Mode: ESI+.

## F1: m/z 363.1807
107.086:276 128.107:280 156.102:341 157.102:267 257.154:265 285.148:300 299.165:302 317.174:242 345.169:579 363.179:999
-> Ion C20H27O6+, likely [M+H]+ of C20H26O6; structure open. Estimated probability 0.79. Eluted at 457 s.

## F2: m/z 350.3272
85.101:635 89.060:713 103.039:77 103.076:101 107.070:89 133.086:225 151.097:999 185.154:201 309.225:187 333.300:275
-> Tentatively 2-[2-(2-tridecoxyethoxy)ethoxy]ethanol, CCCCCCCCCCCCCOCCOCCOCCO or a related isomer (C19H40O4, [M+NH4]+). Likely class: Organooxygen compounds. Estimated probability 0.56. Eluted at 649 s.
Ranked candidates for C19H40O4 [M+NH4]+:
  56% 2-[2-(2-tridecoxyethoxy)ethoxy]ethanol, CCCCCCCCCCCCCOCCOCCOCCO
  44% not listed

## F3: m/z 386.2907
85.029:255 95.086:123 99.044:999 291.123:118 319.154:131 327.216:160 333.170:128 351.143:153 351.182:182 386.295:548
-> Tentative formulas, best first: C21H40NO5+ 0.21. Precursor loses C3H9N to 327.216. By mass alone: 99.044 C5H7O2+, 95.086 C7H11+, 85.029 C4H5O2+. Eluted at 412 s.

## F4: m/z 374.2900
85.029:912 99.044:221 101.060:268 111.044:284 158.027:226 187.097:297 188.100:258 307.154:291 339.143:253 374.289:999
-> The ion is C20H40NO5+. Eluted at 410 s.

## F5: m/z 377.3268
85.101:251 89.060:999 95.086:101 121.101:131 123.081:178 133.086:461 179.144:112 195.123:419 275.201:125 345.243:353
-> Tentatively 2-[2-[2-(2-tridecoxyethoxy)ethoxy]ethoxy]ethanol, CCCCCCCCCCCCCOCCOCCOCCOCCO or a related isomer (C21H44O5, [M+H]+). Likely class: Organooxygen compounds. Estimated probability 0.57. Eluted at 659 s.
Ranked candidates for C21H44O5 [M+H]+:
  57% 2-[2-[2-(2-tridecoxyethoxy)ethoxy]ethoxy]ethanol, CCCCCCCCCCCCCOCCOCCOCCOCCO
  43% not listed

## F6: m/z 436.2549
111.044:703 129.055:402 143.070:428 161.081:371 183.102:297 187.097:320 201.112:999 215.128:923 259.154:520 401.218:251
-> Likely (AA-BD)2 linear, O=C(O)CCCCC(=O)OCCCCOC(=O)CCCCC(=O)OCCCCO or a close isomer (C20H34O9, [M+NH4]+). Estimated probability 0.86. Eluted at 515 s.

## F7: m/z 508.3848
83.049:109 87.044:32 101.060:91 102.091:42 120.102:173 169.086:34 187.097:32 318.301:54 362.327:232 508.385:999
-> Tentative formulas, best first: C26H54NO8+ 0.84. Precursor loses C6H10O4 to 362.327. By mass alone: 120.102 C5H14NO2+, 101.060 C5H9O2+, 83.049 C5H7O+. Eluted at 541 s.

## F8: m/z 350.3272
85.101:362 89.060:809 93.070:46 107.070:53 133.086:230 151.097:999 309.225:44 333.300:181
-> Tentatively 2-[2-(2-tridecoxyethoxy)ethoxy]ethanol, CCCCCCCCCCCCCOCCOCCOCCO or a related isomer (C19H40O4, [M+NH4]+). Likely class: Organooxygen compounds. Estimated probability 0.57. Eluted at 656 s.
Ranked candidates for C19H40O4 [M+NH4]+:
  57% 2-[2-(2-tridecoxyethoxy)ethoxy]ethanol, CCCCCCCCCCCCCOCCOCCOCCO
  43% not listed

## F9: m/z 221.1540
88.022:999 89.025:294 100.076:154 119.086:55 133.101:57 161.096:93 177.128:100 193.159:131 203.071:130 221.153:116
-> Ion formula probably C14H21O2+. This scan alone may not settle the call. Some main peaks are unassigned, so the spectrum may be mixed. Eluted at 418 s.

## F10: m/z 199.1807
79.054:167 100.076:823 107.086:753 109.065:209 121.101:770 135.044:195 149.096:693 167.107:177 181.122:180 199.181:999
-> Ion C11H23N2O+, likely [M+H]+ of C11H22N2O; structure open. Estimated probability 0.87. Eluted at 465 s.

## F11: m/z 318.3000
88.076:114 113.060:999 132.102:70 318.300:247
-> Ion C18H40NO3+, likely [M+H]+ of C18H39NO3; structure open. This scan alone may not settle the call. Estimated probability 0.79. Eluted at 563 s.

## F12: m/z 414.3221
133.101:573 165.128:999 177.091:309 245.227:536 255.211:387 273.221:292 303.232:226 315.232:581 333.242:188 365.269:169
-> Ion formula probably C23H44NO5+. Estimated probability 0.56. Eluted at 661 s.

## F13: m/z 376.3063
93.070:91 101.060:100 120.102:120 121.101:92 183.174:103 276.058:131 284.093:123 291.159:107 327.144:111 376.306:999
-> Ion formula probably C20H42NO5+. This ion alone may not settle the call. Eluted at 448 s.

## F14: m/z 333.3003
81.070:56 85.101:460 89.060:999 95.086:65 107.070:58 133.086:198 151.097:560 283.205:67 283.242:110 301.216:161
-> Tentatively 2-[2-(2-tridecoxyethoxy)ethoxy]ethanol, CCCCCCCCCCCCCOCCOCCOCCO or a related isomer (C19H40O4, [M+H]+). Likely class: Organooxygen compounds. Estimated probability 0.51. Eluted at 655 s.
Ranked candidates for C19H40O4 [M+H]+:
  18% 2-[2-(2-tridecoxyethoxy)ethoxy]ethanol, CCCCCCCCCCCCCOCCOCCOCCO
  82% not listed

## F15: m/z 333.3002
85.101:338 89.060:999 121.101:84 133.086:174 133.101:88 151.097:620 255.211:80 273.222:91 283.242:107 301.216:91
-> Tentatively 2-[2-(2-tridecoxyethoxy)ethoxy]ethanol, CCCCCCCCCCCCCOCCOCCOCCO or a related isomer (C19H40O4, [M+H]+). Likely class: Organooxygen compounds. Estimated probability 0.51. Eluted at 661 s.
Ranked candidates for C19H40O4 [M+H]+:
  18% 2-[2-(2-tridecoxyethoxy)ethoxy]ethanol, CCCCCCCCCCCCCOCCOCCOCCO
  82% not listed

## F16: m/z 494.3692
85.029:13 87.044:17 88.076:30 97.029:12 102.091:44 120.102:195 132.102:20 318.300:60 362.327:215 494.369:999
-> Tentative formulas, best first: C25H52NO8+ 0.83. Precursor loses C5H8O4 to 362.327. By mass alone: 120.102 C5H14NO2+, 102.091 C5H12NO+, 88.076 C4H10NO+. Eluted at 531 s.

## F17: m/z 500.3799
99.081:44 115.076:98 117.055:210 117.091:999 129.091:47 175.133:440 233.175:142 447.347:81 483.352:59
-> [M+NH4]+ of C24H50O9, probably PPG (8), CC(O)COC(C)COC(C)COC(C)COC(C)COC(C)COC(C)COC(C)CO. Likely class: Organooxygen compounds. Estimated probability 0.75. Eluted at 463 s.
Ranked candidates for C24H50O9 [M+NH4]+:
  75% PPG (8), CC(O)COC(C)COC(C)COC(C)COC(C)COC(C)COC(C)COC(C)CO
  5% OCCCOCCCOCCCOCCCOCCCOCCCOCCCOCCCO
  4% CC(O)COC(C)COC(C)COC(C)COCC(C)OCC(C)OCC(C)OCC(C)O
  16% not listed

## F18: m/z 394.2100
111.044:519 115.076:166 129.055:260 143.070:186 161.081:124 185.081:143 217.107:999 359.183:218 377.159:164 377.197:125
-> By mass alone: 143.070 C7H11O3+, 129.055 C6H9O3+, 111.044 C6H7O2+. Eluted at 436 s.

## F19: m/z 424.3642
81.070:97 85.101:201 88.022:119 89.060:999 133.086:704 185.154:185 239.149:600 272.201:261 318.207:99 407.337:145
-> Likely Laureth-5, CCCCCCCCCCCCOCCOCCOCCOCCOCCO or a close isomer (C22H46O6, [M+NH4]+). Likely class: Organooxygen compounds. Estimated probability 0.76. Eluted at 650 s.
Ranked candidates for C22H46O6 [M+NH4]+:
  76% Laureth-5, CCCCCCCCCCCCOCCOCCOCCOCCOCCO
  24% not listed

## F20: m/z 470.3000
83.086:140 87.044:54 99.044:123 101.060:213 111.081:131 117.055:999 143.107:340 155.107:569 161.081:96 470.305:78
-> By mass alone: 155.107 C9H15O2+, 143.107 C8H15O2+, 117.055 C5H9O3+. Eluted at 485 s.

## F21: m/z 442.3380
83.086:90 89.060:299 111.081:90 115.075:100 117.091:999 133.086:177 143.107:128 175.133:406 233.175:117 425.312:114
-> [M+NH4]+ of C21H44O8, probably PPG (7), CC(O)COC(C)COC(C)COC(C)COC(C)COC(C)COC(C)CO. Likely class: Organooxygen compounds. Estimated probability 0.70. Eluted at 420 s.
Ranked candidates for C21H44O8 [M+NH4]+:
  70% PPG (7), CC(O)COC(C)COC(C)COC(C)COC(C)COC(C)COC(C)CO
  4% CC(O)COCC(C)OCC(C)OCC(C)OCC(C)OCC(C)OCC(C)O
  26% not listed

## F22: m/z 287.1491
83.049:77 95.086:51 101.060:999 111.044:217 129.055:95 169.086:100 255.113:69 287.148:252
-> Ion C14H23O6+, likely [M+H]+ of C14H22O6; structure open. Estimated probability 0.70. Eluted at 395 s.

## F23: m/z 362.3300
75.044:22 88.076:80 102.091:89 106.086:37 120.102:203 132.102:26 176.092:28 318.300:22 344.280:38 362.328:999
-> By mass alone: 120.102 C5H14NO2+, 102.091 C5H12NO+, 88.076 C4H10NO+. Eluted at 603 s.

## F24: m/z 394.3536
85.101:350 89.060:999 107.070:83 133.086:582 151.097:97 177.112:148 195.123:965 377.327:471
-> Precursor loses NH3 to 377.327. By mass alone: 133.086 C6H13O3+, 89.060 C4H9O2+, 85.101 C6H13+. Possible markers: 133.086 (polyethylene glycol unit), 89.060 (polyethylene glycol unit). Eluted at 656 s.

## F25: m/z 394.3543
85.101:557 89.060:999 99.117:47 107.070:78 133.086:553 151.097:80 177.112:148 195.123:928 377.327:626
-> Precursor loses NH3 to 377.327. By mass alone: 133.086 C6H13O3+, 89.060 C4H9O2+, 85.101 C6H13+. Possible markers: 133.086 (polyethylene glycol unit), 89.060 (polyethylene glycol unit). Eluted at 650 s.

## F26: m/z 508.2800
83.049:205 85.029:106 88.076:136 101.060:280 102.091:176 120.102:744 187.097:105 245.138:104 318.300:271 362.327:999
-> By mass alone: 120.102 C5H14NO2+, 101.060 C5H9O2+, 83.049 C5H7O+. Eluted at 540 s.

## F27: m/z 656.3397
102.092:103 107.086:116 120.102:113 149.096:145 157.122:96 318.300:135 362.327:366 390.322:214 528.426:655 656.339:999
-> By mass alone: 149.096 C10H13O+, 120.102 C5H14NO2+, 107.086 C8H11+. Eluted at 630 s.

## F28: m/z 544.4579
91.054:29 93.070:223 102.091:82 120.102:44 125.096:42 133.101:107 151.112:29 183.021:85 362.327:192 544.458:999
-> Ion formula probably C31H62NO6+. Estimated probability 0.71. Eluted at 622 s.

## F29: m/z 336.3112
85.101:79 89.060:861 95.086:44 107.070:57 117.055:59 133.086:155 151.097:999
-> Likely Triethylene Glycol Monododecyl Ether, CCCCCCCCCCCCOCCOCCOCCO or a close isomer (C18H38O4, [M+NH4]+). Likely class: Organooxygen compounds. Estimated probability 0.71. Eluted at 650 s.
Ranked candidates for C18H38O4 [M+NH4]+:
  71% Triethylene Glycol Monododecyl Ether, CCCCCCCCCCCCOCCOCCOCCO
  6% 2-[2-[2-(10-methylundecoxy)ethoxy]ethoxy]ethanol, CC(C)CCCCCCCCCOCCOCCOCCO
  5% 2-[2-[2-(3-methylundecoxy)ethoxy]ethoxy]ethanol, CCCCCCCCC(C)CCOCCOCCOCCO
  4% 2-[2-[2-(9-methylundecoxy)ethoxy]ethoxy]ethanol, CCC(C)CCCCCCCCOCCOCCOCCO
  3% 2-[2-[2-(5-methylundecoxy)ethoxy]ethoxy]ethanol, CCCCCCC(C)CCCCOCCOCCOCCO
  11% not listed

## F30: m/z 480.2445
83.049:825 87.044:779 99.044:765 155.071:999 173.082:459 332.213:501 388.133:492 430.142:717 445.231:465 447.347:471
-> The ion is C21H38NO11+. This scan alone may not settle the call. Estimated probability 0.98. Eluted at 475 s.

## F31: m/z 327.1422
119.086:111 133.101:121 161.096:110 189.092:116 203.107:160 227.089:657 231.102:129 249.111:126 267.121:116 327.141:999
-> Ion C14H24NaO7+, likely [M+Na]+ of C14H24O7; structure open. This ion alone may not settle the call. Estimated probability 0.72. Eluted at 389 s.

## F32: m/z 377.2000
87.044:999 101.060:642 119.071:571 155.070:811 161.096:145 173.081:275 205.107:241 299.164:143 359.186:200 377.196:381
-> Tentative formulas, best first: C20H30N2O3P+ 0.27. By mass alone: 155.070 C8H11O3+, 101.060 C5H9O2+, 87.044 C4H7O2+. Eluted at 448 s.

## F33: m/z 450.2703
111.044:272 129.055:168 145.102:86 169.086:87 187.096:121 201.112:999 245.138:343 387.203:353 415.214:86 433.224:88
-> Ion formula probably C21H40NO9+. Estimated probability 0.68. Eluted at 492 s.

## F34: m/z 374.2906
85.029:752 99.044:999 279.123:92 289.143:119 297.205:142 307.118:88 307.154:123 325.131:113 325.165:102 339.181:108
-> Tentative formulas, best first: C20H40NO5+ 0.12. By mass alone: 99.044 C5H7O2+, 85.029 C4H5O2+. Eluted at 419 s.

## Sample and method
Source given for the study: environmental samples
Instrument: Q Exactive
Preparation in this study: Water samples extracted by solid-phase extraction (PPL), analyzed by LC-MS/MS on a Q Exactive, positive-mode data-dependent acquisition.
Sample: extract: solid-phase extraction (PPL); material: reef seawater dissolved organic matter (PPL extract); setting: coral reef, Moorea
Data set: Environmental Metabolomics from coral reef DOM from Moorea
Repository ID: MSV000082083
